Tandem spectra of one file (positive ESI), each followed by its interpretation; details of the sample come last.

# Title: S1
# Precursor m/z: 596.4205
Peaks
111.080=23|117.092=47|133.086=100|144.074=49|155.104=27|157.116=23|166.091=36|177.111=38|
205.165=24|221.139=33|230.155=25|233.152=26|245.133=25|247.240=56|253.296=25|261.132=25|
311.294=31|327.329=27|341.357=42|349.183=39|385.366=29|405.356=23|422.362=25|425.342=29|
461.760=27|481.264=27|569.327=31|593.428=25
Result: Fragments with one fitting formula: 133.086 C6H13O3+, 111.080 C7H11O+. tR 9.5 min.

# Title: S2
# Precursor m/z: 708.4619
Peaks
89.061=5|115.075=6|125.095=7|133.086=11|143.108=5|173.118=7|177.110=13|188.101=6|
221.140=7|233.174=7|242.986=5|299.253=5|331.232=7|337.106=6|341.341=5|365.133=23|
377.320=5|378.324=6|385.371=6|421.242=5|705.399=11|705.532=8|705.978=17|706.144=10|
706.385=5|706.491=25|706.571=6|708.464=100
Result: Fragments with one fitting formula: 133.086 C6H13O3+, 115.075 C6H11O2+. tR 9.3 min.

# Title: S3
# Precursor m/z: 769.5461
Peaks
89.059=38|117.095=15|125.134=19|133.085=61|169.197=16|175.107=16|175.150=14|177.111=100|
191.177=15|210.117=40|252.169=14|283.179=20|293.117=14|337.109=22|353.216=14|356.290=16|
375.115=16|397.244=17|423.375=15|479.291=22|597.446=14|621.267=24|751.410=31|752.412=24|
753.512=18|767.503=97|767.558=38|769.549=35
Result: Ion formula probably C42H78N2O8P+. Another ion of the same compound would help confirm this. tR 9.2 min.

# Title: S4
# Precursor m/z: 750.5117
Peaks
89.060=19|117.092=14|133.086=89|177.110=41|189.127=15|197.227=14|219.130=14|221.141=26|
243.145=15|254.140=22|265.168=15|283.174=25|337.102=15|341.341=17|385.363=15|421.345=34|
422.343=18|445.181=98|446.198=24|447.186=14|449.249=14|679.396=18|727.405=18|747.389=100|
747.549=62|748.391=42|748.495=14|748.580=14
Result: Fragments with one fitting formula: 133.086 C6H13O3+, 89.060 C4H9O2+. tR 9.3 min.

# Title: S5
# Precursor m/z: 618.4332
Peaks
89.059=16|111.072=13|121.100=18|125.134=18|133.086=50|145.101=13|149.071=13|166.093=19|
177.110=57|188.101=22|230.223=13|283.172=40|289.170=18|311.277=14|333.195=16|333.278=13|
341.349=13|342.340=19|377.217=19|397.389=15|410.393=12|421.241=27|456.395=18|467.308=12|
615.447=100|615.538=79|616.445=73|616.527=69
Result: Fragments with one fitting formula: 145.101 C11H13+, 133.086 C6H13O3+, 121.100 C9H13+, 89.059 C4H9O2+. tR 9.5 min.

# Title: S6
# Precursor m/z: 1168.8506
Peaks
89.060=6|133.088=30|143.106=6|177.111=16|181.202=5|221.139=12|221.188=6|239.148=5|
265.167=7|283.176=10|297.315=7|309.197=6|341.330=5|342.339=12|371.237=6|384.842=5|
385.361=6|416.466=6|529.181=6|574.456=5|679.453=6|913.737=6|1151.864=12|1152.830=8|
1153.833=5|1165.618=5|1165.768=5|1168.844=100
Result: Fragments with one fitting formula: 89.060 C4H9O2+. tR 9.5 min.

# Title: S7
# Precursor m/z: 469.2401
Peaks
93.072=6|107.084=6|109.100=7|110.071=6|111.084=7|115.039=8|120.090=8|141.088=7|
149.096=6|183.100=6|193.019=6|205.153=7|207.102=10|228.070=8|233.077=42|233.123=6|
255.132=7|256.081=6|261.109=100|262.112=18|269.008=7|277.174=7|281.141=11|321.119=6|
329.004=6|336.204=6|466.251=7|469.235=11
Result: Fragments with one fitting formula: 149.096 C10H13O+, 115.039 C5H7O3+. tR 5.4 min.

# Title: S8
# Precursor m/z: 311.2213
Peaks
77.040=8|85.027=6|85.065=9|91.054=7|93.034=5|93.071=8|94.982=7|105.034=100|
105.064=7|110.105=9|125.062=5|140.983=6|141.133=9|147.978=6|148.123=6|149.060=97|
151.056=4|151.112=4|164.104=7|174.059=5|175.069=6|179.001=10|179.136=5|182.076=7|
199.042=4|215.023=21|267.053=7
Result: Ion formula probably C18H31O4+. This spectrum alone may not be enough to confirm it. Confidence 0.56. tR 6.3 min.
Peaks: 85.027 C4H5O2+; 85.065 C5H9O+; 91.054 C7H7+; 93.034 C6H5O+; 105.034 C7H5O+; 149.060 C9H9O2+ (loss of C9H22O2); 151.112 C10H15O+ (loss of C8H16O3)

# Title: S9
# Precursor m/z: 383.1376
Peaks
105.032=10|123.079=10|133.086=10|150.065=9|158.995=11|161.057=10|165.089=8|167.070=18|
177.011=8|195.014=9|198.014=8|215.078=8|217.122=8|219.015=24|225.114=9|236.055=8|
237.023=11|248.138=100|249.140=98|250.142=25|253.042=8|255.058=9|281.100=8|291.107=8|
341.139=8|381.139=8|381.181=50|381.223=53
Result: Fragments with one fitting formula: 167.070 C9H11O3+, 133.086 C6H13O3+. tR 3.8 min.

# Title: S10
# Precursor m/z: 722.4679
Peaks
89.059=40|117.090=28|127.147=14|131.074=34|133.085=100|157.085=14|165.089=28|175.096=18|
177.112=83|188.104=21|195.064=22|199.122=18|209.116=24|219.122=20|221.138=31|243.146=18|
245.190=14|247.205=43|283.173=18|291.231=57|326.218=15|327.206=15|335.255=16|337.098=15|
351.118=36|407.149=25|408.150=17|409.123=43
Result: Fragments with one fitting formula: 127.147 C9H19+, 89.059 C4H9O2+. tR 6.8 min.

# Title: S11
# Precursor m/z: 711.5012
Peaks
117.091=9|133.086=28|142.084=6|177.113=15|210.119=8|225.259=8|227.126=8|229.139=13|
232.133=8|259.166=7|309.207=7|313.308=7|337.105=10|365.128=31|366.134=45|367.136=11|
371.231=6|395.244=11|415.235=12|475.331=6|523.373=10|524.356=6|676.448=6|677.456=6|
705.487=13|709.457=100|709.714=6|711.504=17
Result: Fragments with one fitting formula: 133.086 C6H13O3+, 117.091 C6H13O2+. tR 8.5 min.

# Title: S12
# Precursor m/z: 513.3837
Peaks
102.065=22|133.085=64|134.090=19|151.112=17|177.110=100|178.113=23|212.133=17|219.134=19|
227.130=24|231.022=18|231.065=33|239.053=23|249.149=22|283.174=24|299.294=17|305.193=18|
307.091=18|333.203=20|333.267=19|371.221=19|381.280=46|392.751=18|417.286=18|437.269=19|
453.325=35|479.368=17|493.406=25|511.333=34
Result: Fragments with one fitting formula: 102.065 C3H8N3O+. tR 8.8 min.

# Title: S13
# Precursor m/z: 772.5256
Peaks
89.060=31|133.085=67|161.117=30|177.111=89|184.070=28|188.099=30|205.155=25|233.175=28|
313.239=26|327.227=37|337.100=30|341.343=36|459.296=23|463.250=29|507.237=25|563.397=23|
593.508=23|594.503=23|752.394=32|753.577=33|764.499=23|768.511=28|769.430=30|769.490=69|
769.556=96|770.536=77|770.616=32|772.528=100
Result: Fragments with one fitting formula: 161.117 C8H17O3+, 89.060 C4H9O2+. tR 9.2 min.

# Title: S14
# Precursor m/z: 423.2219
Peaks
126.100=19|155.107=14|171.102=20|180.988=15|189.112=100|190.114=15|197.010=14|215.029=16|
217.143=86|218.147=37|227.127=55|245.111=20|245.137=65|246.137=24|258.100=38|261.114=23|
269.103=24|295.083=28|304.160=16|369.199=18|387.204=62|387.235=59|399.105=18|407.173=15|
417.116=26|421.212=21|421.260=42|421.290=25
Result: Fragments with one fitting formula: 171.102 C9H15O3+, 155.107 C9H15O2+. tR 4.9 min.

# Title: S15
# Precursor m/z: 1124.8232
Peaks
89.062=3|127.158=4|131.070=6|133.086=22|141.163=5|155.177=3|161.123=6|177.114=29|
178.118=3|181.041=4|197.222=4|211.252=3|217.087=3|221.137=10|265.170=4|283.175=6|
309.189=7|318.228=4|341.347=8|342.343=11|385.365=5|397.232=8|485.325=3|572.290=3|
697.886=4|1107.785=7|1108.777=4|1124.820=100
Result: Fragments with one fitting formula: 141.163 C10H21+, 133.086 C6H13O3+, 131.070 C6H11O3+. tR 9.5 min.

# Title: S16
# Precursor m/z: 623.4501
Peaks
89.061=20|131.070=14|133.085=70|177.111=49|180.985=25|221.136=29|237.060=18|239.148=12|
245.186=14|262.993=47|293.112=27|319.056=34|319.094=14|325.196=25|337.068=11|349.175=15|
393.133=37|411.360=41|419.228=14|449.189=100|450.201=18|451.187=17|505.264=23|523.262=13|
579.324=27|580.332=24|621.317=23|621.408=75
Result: Ion formula probably C36H63O8+. Much of the strong signal is not assigned to this ion. tR 8.6 min.

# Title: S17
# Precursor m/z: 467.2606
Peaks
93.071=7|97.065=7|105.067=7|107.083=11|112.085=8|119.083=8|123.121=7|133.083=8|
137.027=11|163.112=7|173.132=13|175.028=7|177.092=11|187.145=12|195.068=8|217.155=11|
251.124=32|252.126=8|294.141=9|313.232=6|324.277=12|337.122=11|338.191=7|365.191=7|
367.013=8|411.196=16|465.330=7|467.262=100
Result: Ion formula probably C23H40NaO8+. tR 8.6 min.

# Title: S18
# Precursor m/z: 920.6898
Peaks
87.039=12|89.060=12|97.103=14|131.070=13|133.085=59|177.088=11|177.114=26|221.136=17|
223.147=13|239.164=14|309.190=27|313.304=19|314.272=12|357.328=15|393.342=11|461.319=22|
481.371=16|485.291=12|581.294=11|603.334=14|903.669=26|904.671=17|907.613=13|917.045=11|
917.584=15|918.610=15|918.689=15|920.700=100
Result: Fragments with one fitting formula: 131.070 C6H11O3+, 89.060 C4H9O2+. tR 8.9 min.

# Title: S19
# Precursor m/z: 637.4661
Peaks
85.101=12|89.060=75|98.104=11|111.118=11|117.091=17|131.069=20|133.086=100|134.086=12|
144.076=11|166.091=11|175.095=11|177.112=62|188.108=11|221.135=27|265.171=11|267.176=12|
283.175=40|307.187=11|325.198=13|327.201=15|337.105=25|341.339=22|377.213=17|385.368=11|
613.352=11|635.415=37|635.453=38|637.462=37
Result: Ion formula probably C37H65O8+. Confidence 0.60. tR 9.4 min.
Peaks: 85.101 C6H13+; 117.091 C6H13O2+; 131.069 C6H11O3+; 283.175 C12H27O7+; 327.201 C14H31O8+; 341.339 C22H45O2+; 385.368 C24H49O3+; 637.462 C37H65O8+ precursor

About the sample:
Sample origin: Homo sapiens
Acquired on: maXis
Study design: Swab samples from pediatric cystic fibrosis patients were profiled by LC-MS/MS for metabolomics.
Clinical group: pediatric cystic fibrosis
Method: maXis LC-MS/MS
Dataset: Pediatric CF samples
Accession: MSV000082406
